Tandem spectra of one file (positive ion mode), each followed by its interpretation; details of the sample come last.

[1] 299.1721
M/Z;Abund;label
84.0818;93;C5H10N+
86.0978;335;C5H12N+
110.0724;999;C5H8N3+ (loss of C8H15NO4)
120.0813;64;C8H10N+ (loss of C5H13N3O4)
122.0717;267;C6H8N3+ (loss of C7H15NO4)
129.1045;135;
138.0655;70;C6H8N3O+ (loss of C7H15NO3)
148.0873;70;C8H10N3+ (loss of C5H13NO4)
150.0674;101;C7H8N3O+ (loss of C6H15NO3)
166.0618;229;C7H8N3O2+ (loss of C6H15NO2)
166.0981;172;C8H12N3O+ (loss of C5H11NO3)
167.0940;448;C7H11N4O+ (loss of C6H12O3)
171.0143;82;C4H3N4O4+ (loss of C9H20)
178.1343;156;C10H16N3+ (loss of C3H7NO4)
193.1087;88;C9H13N4O+ (loss of C4H10O3)
195.0881;248;C8H11N4O2+ (loss of C5H12O2)
204.0671;101;
211.1188;139;C9H15N4O2+ (loss of C4H8O2)
221.1032;89;C10H13N4O2+ (loss of C3H10O2)
222.0859;166;C10H12N3O3+ (loss of C3H11NO)
223.1564;217;C11H19N4O+ (loss of C2H4O3)
239.1142;487;C10H15N4O3+ (loss of C3H8O)
Identity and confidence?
C13H23N4O4+; most likely C13H22N4O4 as [M+H]+. No structure assigned. Class: Carboxylic acids and derivatives. (p = 0.80). tR 0.9 min.

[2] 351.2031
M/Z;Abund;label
70.0674;137;
84.0459;105;C4H6NO+
84.0824;361;C5H10N+
86.0977;66;C5H12N+
110.0720;337;C5H8N3+
120.0815;999;C8H10N+
121.0852;76;
129.1031;572;
130.0502;57;C5H8NO3+
130.0871;242;C6H12NO2+
135.0689;106;
147.1133;249;C6H15N2O2+
176.1184;66;C10H14N3+ (loss of C7H13NO4)
177.1030;66;C10H13N2O+ (loss of C7H14N2O3)
183.1512;62;C10H19N2O+ (loss of C7H8N2O3)
186.1245;114;C8H16N3O2+ (loss of C9H11NO2)
187.1085;88;C8H15N2O3+ (loss of C9H12N2O)
204.1352;455;C8H18N3O3+ (loss of C9H9NO)
206.1183;129;C12H16NO2+ (loss of C5H11N3O2)
231.1245;284;C12H15N4O+ (loss of C5H12O3)
240.1347;58;C11H18N3O3+ (loss of C6H9NO)
351.2029;108;C17H27N4O4+ (precursor)
Annotation?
Likely phenylalanylglycyllysine, NCCCCC(NC(=O)CNC(=O)C(N)Cc1ccccc1)C(=O)O or a close isomer (C17H26N4O4, [M+H]+). Class: Polypeptides. (p = 0.71). tR 1.0 min.
Structure candidates for C17H26N4O4 [M+H]+, most likely first: phenylalanylglycyllysine, NCCCCC(NC(=O)CNC(=O)C(N)Cc1ccccc1)C(=O)O (0.71); something else (0.29)

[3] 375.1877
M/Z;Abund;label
84.0459;859;C4H6NO+
86.0980;300;C5H12N+
87.0571;189;C3H7N2O+
102.0561;657;C4H8NO2+
129.0664;173;C5H9N2O2+
132.1029;319;C6H14NO2+
139.0504;323;C6H7N2O2+
141.1029;241;C7H13N2O+
155.1181;246;C8H15N2O+
157.0617;490;C6H9N2O3+
166.0868;581;C9H12NO2+
181.0609;999;C8H9N2O3+ (loss of C7H18N2O4)
183.1137;484;C9H15N2O2+ (loss of C6H12N2O5)
187.1084;388;C8H15N2O3+ (loss of C7H12N2O4)
199.0719;722;C8H11N2O4+ (loss of C7H16N2O3)
209.0565;514;
212.0921;593;C10H14NO4+ (loss of C5H13N3O3)
216.0989;350;C8H14N3O4+ (loss of C7H13NO3)
226.0824;548;C9H12N3O4+ (loss of C6H15NO3)
229.1188;292;C10H17N2O4+ (loss of C5H10N2O3)
246.1451;193;C10H20N3O4+ (loss of C5H7NO3)
294.1452;981;C14H20N3O4+ (loss of CH7NO3)
Which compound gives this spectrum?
[M+H]+ of C15H26N4O7; a weak lead is Glu-Asn-Leu, CC(C)CC(NC(=O)C(CC(N)=O)NC(=O)C(N)CCC(=O)O)C(=O)O or something close to it. (p = 0.51). tR 1.0 min.
Structure candidates for C15H26N4O7 [M+H]+, most likely first: Glu-Asn-Leu, CC(C)CC(NC(=O)C(CC(N)=O)NC(=O)C(N)CCC(=O)O)C(=O)O (0.21); Glu-Asn-Ile, CCC(C)C(NC(=O)C(CC(N)=O)NC(=O)C(N)CCC(=O)O)C(=O)O (0.07); something else (0.72)

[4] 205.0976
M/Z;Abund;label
91.0554;59;C7H7+ (loss of C4H6N2O2)
115.0550;170;C9H7+ (loss of C2H6N2O2)
116.0587;28;
117.0596;119;
118.0659;911;C8H8N+ (loss of C3H5NO2)
119.0690;76;
130.0658;173;C9H8N+ indolylmethyl (quinolinium)
131.0699;22;
132.0814;303;C9H10N+ (loss of C2H3NO2)
133.0847;26;
142.0657;219;C10H8N+ (loss of CH5NO2)
143.0734;449;
144.0811;466;C10H10N+ (loss of CH3NO2)
145.0844;46;
146.0608;999;C9H8NO+ (loss of C2H5NO)
147.0641;92;
155.0612;48;C10H7N2+ (loss of CH6O2)
159.0925;170;C10H11N2+ tryptophan immonium
160.0768;34;
170.0605;179;C11H8NO+ (loss of H2O + NH3)
188.0710;161;C11H10NO2+ (loss of NH3)
189.0746;22;
Identity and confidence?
[M+H]+ of C11H12N2O2, probably Tryptophan, NC(Cc1c[nH]c2ccccc12)C(=O)O. Class: Indoles and derivatives. (p = 0.72). tR 1.1 min.
Structure candidates for C11H12N2O2 [M+H]+, most likely first: Tryptophan, NC(Cc1c[nH]c2ccccc12)C(=O)O (0.72); something else (0.28)

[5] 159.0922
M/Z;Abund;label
72.9387;30;
82.0677;40;
91.0555;49;C7H7+ (loss of C3H4N2)
98.0980;34;
103.0549;33;
104.0491;33;
105.0697;64;C8H9+ (loss of C2H2N2)
115.0547;540;C9H7+ (loss of CH4N2)
116.0523;77;
117.0578;894;
118.0621;120;
130.0658;999;C9H8N+ (loss of CH3N)
131.0698;98;
132.0810;696;C9H10N+ (loss of HCN)
133.0837;70;
140.0502;84;
141.0580;32;
142.0649;301;C10H8N+ (loss of NH3)
143.0715;125;
144.0702;44;
157.0776;71;
159.0909;150;C10H11N2+ (precursor)
Annotation?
C10H11N2+; most likely C10H10N2 as [M+H]+. No structure assigned. (p = 0.87). tR 1.1 min.
Structure candidates for C10H10N2 [M+H]+, most likely first: Nicotyrine, Cn1cccc1-c1cccnc1 (0.12); 1,5-Naphthalenediamine, Nc1cccc2c(N)cccc12 (0.06); 2-methyl-8-quinolinamine, Cc1ccc2cccc(N)c2n1 (0.04); something else (0.78)

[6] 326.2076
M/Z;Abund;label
70.0674;213;
84.0475;24;
84.0817;35;
86.0977;71;C5H12N+
98.0609;46;C5H8NO+
110.0710;127;C5H8N3+
116.0717;228;C5H10NO2+
129.1031;49;
140.0829;22;
183.1506;85;C10H19N2O+ (loss of C6H9NO3)
188.0714;21;
208.9901;50;
211.1449;56;C11H19N2O2+ (loss of C5H9NO2)
213.1237;999;C10H17N2O3+ (loss of C6H11NO)
214.1269;104;
231.1242;116;
What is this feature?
[M+H]+ of C16H27N3O4; a weak lead is Ile-Pro-Pro, CCC(C)C(N)C(=O)N1CCCC1C(=O)N1CCCC1C(=O)O or something close to it. Class: Polypeptides. (p = 0.52). tR 1.1 min.
Structure candidates for C16H27N3O4 [M+H]+, most likely first: Ile-Pro-Pro, CCC(C)C(N)C(=O)N1CCCC1C(=O)N1CCCC1C(=O)O (0.34); Leu-Pro-Pro, CC(C)CC(N)C(=O)N1CCCC1C(=O)N1CCCC1C(=O)O (0.30); something else (0.36)

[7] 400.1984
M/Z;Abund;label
70.0675;112;
83.0619;38;
93.0465;44;C5H5N2+
110.0722;999;C5H8N3+
111.0740;60;
138.0661;26;
166.0876;29;
207.1249;30;
217.1088;41;C11H13N4O+ (loss of C9H13NO3)
235.1198;378;C11H15N4O2+ (loss of C9H11NO2)
236.1202;40;
263.1396;446;C14H19N2O3+ (loss of C6H7N3O)
264.1435;59;
336.1809;50;C19H22N5O+ (loss of CH2O2 + H2O)
364.1768;249;C20H22N5O2+ (loss of 2 H2O)
365.1784;64;
382.1863;115;C20H24N5O3+ (loss of H2O)
383.1883;31;
400.1971;48;C20H26N5O4+ (precursor)
What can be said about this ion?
Likely NC(Cc1cnc[nH]1)C(=O)N1CCCC1C(=O)NC(Cc1ccccc1)C(=O)O or a close isomer (C20H25N5O4, [M+H]+). Class: Polypeptides. (p = 0.77). tR 1.3 min.
Structure candidates for C20H25N5O4 [M+H]+, most likely first: NC(Cc1cnc[nH]1)C(=O)N1CCCC1C(=O)NC(Cc1ccccc1)C(=O)O (0.77); something else (0.23)

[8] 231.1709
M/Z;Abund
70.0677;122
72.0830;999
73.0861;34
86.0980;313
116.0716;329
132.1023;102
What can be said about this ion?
C11H23N2O3+; most likely C11H22N2O3 as [M+H]+. No structure assigned. Much of the strong signal is not assigned to this ion. tR 1.3 min.

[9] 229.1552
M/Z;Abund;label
70.0668;359;C4H8N+ (loss of C7H13NO3)
72.0828;100;C4H10N+ (loss of C7H11NO3)
72.9386;31;
84.0458;26;
84.0826;551;C5H10N+ (loss of C6H11NO3)
85.0856;30;
86.0981;731;C5H12N+ (loss of C6H9NO3)
90.9492;34;
113.9652;48;
116.0716;999;C5H10NO2+ (loss of C6H11NO)
117.0745;65;
128.1073;41;C7H14NO+ (loss of C4H7NO2)
129.1028;253;
130.0870;336;C6H12NO2+ (loss of C5H9NO)
131.9761;36;
132.1040;29;
147.1143;127;C6H15N2O2+ (loss of C5H6O)
173.1299;66;C8H17N2O2+ (loss of C3H4O)
187.0419;30;
Which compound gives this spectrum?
C11H21N2O3+; most likely C11H20N2O3 as [M+H]+. No structure assigned. Class: Carboxylic acids and derivatives. A better scan would help confirm this. (p = 0.89). tR 1.5 min.
Structure candidates for C11H20N2O3 [M+H]+, most likely first: H-Ile-Pro-OH, CCC(C)C(N)C(=O)N1CCCC1C(=O)O (0.15); Leucylproline, CC(C)CC(N)C(=O)N1CCCC1C(=O)O (0.12); something else (0.73)

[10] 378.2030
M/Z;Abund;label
70.0674;24;
72.0831;45;
116.0714;230;C5H10NO2+
136.0763;999;C8H10NO+
137.0795;84;
235.1448;171;C13H19N2O2+ (loss of C6H9NO3)
279.1331;61;C14H19N2O4+ (loss of C5H9NO)
Best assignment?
[M+H]+ of C19H27N3O5; a weak lead is Tyr-Val-Pro, CC(C)C(NC(=O)C(N)Cc1ccc(O)cc1)C(=O)N1CCCC1C(=O)O or something close to it. Class: Carboxylic acids and derivatives. (p = 0.53). tR 1.8 min.
Structure candidates for C19H27N3O5 [M+H]+, most likely first: Tyr-Val-Pro, CC(C)C(NC(=O)C(N)Cc1ccc(O)cc1)C(=O)N1CCCC1C(=O)O (0.46); something else (0.54)

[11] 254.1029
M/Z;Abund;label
91.0560;128;C7H7+ (loss of C5H9NO5)
95.0487;24;
119.0499;176;C8H7O+ (loss of C4H9NO4)
123.0450;135;C7H7O2+ (loss of C5H9NO3)
136.0763;999;C8H10NO+ (loss of C4H6O4)
137.0793;79;
147.0458;40;
165.0557;80;C9H9O3+ (loss of C3H7NO2)
208.0969;32;
Identity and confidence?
Likely N-Lactoyl-tyrosine (N-Lac-Tyr), CC(O)C(=O)NC(Cc1ccc(O)cc1)C(=O)O or a close isomer (C12H15NO5, [M+H]+). Class: Carboxylic acids and derivatives. (p = 0.86). tR 1.9 min.
Structure candidates for C12H15NO5 [M+H]+, most likely first: N-Lactoyl-tyrosine (N-Lac-Tyr), CC(O)C(=O)NC(Cc1ccc(O)cc1)C(=O)O (0.33); something else (0.67)

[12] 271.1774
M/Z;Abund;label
70.0675;561;
72.0822;87;C4H10N+ (loss of C8H13N3O3)
84.0820;88;C5H10N+ (loss of C7H13N3O3)
86.0983;600;C5H12N+ (loss of C7H11N3O3)
114.1035;77;C5H12N3+ (loss of C7H11NO3)
115.0871;87;C5H11N2O+ (loss of C7H12N2O2)
116.0715;179;C5H10NO2+ (loss of C7H13N3O)
120.0807;120;C8H10N+ (loss of C4H13N3O3)
127.0872;999;C6H11N2O+ (loss of C6H12N2O2)
128.0896;84;
129.1021;98;
130.0979;170;C5H12N3O+ (loss of C7H11NO2)
142.0983;94;C6H12N3O+ (loss of C6H11NO2)
155.0822;837;C7H11N2O2+ (loss of C5H12N2O)
156.0861;83;
158.0934;211;C6H12N3O2+ (loss of C6H11NO)
169.1350;358;C9H17N2O+ (loss of C3H6N2O2)
175.1193;779;C6H15N4O2+ (loss of C6H8O)
197.1288;98;C10H17N2O2+ (loss of C2H6N2O)
215.1134;83;C8H15N4O3+ (loss of C4H8)
226.1541;78;C11H20N3O2+ (loss of CH3NO)
257.1615;179;C11H21N4O3+ (loss of CH2)
Which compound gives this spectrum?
Best ion formula, uncertain: C12H23N4O3+. (p = 0.54). tR 2.0 min.
Structure candidates for C12H22N4O3 [M+H]+, most likely first: CC(C)C(NC(=O)C1CCCN1C(=O)CN)C(N)=O (in silico) (0.13); something else (0.87)

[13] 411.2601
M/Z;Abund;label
70.0673;74;
72.0828;38;
116.0718;172;C5H10NO2+
171.1503;119;C9H19N2O+
199.1446;28;
213.1236;999;C10H17N2O3+ (loss of C10H18N2O2)
214.1275;117;
Which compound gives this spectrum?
Likely CC(C)C(N)C(=O)NC(C(=O)N1CCCC1C(=O)N1CCCC1C(=O)O)C(C)C or a close isomer (C20H34N4O5, [M+H]+). Class: Polypeptides. (p = 0.76). tR 2.4 min.
Structure candidates for C20H34N4O5 [M+H]+, most likely first: CC(C)C(N)C(=O)NC(C(=O)N1CCCC1C(=O)N1CCCC1C(=O)O)C(C)C (0.76); something else (0.24)

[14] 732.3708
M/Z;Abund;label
171.1484;721;
173.1285;296;C8H17N2O2+
187.0699;415;
199.1434;698;
201.1221;485;
247.1277;329;C10H19N2O5+
256.1647;433;
270.1061;484;
286.1361;265;
288.1169;899;
348.1723;421;
357.2088;251;
369.1748;771;
385.2055;522;
387.1839;623;
468.2421;679;
486.2519;714;
567.3093;317;
585.3154;348;
599.8129;342;
600.3154;393;
732.3703;999;
Best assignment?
C31H54N7O13+; most likely C31H53N7O13 as [M+H]+. No structure assigned. (p = 0.78). tR 2.7 min.
Structure candidates for C31H53N7O13 [M+H]+, most likely first: CC(C)C(N)C(=O)NC(C(=O)NCC(=O)NC(CCC(=O)O)C(=O)NC(C(=O)NC(C(=O)NC(CCC(=O)O)C(=O)O)C(C)C)C(C)O)C(C)C (in silico) (0.17); something else (0.83)

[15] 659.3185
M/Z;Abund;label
70.0650;45;C4H8N+
169.0923;24;
171.1078;42;
217.1270;206;
218.1299;29;
245.1064;999;
246.1096;125;
268.1574;110;
316.1558;28;
387.2271;44;
392.1696;68;
415.2213;45;
489.2194;208;
490.2222;58;
560.2537;33;
659.3198;42;C28H47N6O12+ (precursor)
Identity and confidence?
Best ion formula, uncertain: C28H47N6O12+. A better scan would help confirm this. (p = 0.70). tR 3.2 min.

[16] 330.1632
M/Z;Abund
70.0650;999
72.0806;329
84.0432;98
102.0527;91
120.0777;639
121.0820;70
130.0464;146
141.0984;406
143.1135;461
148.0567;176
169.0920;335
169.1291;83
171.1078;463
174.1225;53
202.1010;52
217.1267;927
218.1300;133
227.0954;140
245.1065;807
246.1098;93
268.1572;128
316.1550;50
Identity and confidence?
Best ion formula, uncertain: C14H24N3O6+. tR 3.2 min.

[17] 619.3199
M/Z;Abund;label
70.0656;78;C4H8N+
120.0787;794;
121.0819;76;
141.0994;105;
169.0937;149;
199.1033;84;C4H15N4O5+
204.1298;143;
217.1286;317;C8H17N4O3+
219.1444;999;C8H19N4O3+
220.1473;149;
227.0974;352;C5H15N4O6+
245.1229;206;
247.1385;614;C9H19N4O4+
248.1415;95;
318.1737;95;
326.1634;305;
351.1944;224;
450.2603;109;
460.7371;144;
461.2383;79;
473.2278;93;
496.2548;100;
What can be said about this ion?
Best ion formula, uncertain: C33H43N6O6+. (p = 0.69). tR 4.1 min.

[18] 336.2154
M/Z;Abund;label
91.0559;47;C7H7+ benzyl/tropylium
119.0490;83;C8H7O+
123.0436;194;C7H7O2+
136.0747;999;C8H10NO+ tyrosine immonium
137.0781;104;
147.0436;104;C9H7O2+ (loss of C10H23NO2)
165.0540;521;C9H9O3+ (loss of C10H21NO)
166.0533;54;
182.0794;210;
183.0822;33;
236.1142;33;
332.1601;25;
Best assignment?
[M+H]+ of C19H29NO4, probably C10:0 N-Acyl Tyrosine, CCCCCCCCCC(=O)NC(Cc1ccc(O)cc1)C(=O)O. Class: Carboxylic acids and derivatives. (p = 0.76). tR 5.6 min.
Structure candidates for C19H29NO4 [M+H]+, most likely first: C10:0 N-Acyl Tyrosine, CCCCCCCCCC(=O)NC(Cc1ccc(O)cc1)C(=O)O (0.76); something else (0.24)

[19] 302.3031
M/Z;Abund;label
208.0129;54;
284.2937;153;C18H38NO+ (loss of H2O)
302.3035;999;C18H40NO2+ (precursor)
Annotation?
Best ion formula, uncertain: C18H40NO2+. A better scan would help confirm this. (p = 0.75). tR 6.0 min.

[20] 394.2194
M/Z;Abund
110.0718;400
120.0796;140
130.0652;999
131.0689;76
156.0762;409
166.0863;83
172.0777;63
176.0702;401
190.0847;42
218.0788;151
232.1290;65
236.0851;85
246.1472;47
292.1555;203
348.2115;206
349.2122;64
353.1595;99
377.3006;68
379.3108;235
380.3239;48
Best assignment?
Reads as metal adduct ion. (p = 0.64). tR 6.3 min.

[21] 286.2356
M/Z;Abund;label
81.0693;28;
85.1019;26;
86.0972;999;C5H12N+
87.0992;52;
95.0861;135;C7H11+ (loss of C9H21NO3)
132.1015;443;C6H14NO2+ (loss of C10H18O)
155.1424;47;C10H19O+ (loss of C6H13NO2)
What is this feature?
[M+H]+ of C16H31NO3; a weak lead is 2-(decanoylamino)hexanoic acid, CCCCCCCCCC(=O)NC(CCCC)C(=O)O or something close to it. Class: Carboxylic acids and derivatives. (p = 0.51). tR 6.4 min.
Structure candidates for C16H31NO3 [M+H]+, most likely first: Leu-C10:0, CCCCCCCCCC(=O)NC(CC(C)C)C(=O)O (0.30); 2-(decanoylamino)hexanoic acid, CCCCCCCCCC(=O)NC(CCCC)C(=O)O (0.04); 2-(decanoylamino)-3-methylpentanoic acid, CCCCCCCCCC(=O)NC(C(=O)O)C(C)CC (in silico) (0.03); something else (0.63)

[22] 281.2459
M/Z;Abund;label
69.0712;238;C5H9+
81.0707;576;C6H9+
83.0863;412;C6H11+ (loss of C12H22O2)
91.0553;213;C7H7+ (loss of C11H26O2)
93.0703;316;C7H9+ (loss of C11H24O2)
95.0863;999;C7H11+ (loss of C11H22O2)
97.0646;195;C6H9O+ (loss of C12H24O)
97.1015;464;C7H13+ (loss of C11H20O2)
105.0702;377;C8H9+ (loss of C10H24O2)
107.0859;419;C8H11+ (loss of C10H22O2)
109.1012;503;C8H13+ (loss of C10H20O2)
119.0860;405;C9H11+ (loss of C9H22O2)
121.1006;365;C9H13+ (loss of C9H20O2)
123.1171;231;C9H15+ (loss of C9H18O2)
133.1008;518;C10H13+ (loss of C8H20O2)
135.1170;338;C10H15+ (loss of C8H18O2)
137.1330;208;C10H17+ (loss of C8H16O2)
147.1168;539;C11H15+ (loss of C7H18O2)
149.1315;230;C11H17+ (loss of C7H16O2)
161.1326;271;
175.1469;235;
245.2231;178;
What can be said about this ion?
Tentatively the lipid FA 18:1;O (C18H34O3, [M+H-H2O]+). (p = 0.56). tR 6.9 min.

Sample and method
Source given for the study: food metagenome
Acquired on: maXis
Preparation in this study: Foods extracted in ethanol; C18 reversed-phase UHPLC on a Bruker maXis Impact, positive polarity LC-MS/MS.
Extract: ethanol
Method: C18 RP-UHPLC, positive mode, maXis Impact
Dose: 1x dilution
Material: food
Study: FOOD Project - Plate 1
